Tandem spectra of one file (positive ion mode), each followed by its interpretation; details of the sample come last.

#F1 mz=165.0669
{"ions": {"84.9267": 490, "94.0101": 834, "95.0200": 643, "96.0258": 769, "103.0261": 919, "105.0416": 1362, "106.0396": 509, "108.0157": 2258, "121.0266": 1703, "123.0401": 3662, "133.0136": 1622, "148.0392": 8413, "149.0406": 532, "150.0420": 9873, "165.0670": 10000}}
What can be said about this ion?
Losses from the precursor: NH3 to 148.0392. RT = 0.3 min

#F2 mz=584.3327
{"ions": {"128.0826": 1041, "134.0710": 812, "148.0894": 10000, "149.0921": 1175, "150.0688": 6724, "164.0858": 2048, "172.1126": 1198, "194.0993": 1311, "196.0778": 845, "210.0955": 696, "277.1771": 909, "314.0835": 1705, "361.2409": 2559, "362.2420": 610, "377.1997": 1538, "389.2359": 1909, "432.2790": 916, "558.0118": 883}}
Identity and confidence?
Fragments with one fitting formula: 172.1126 C12H14N+, 134.0710 C7H8N3+. RT = 0.4 min

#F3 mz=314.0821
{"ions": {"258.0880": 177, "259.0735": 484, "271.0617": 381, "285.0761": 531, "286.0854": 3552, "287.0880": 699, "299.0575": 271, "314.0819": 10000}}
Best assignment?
Losses from the precursor: CO to 286.0854. Tentative formulas, best first: C20H12NO3+ 0.17. RT = 0.4 min

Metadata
Species: Moorena bouillonii
Acquired on: impact HD
Sample metadata: extract: dichloromethane-methanol (2:1); setting: Guam; material: cyanobacterial biomass; latitude and longitude as deposited: 13.44 N, 144.64 E; shrimp association: shrimp
Study: Moorena bouillonii extracts
Accession: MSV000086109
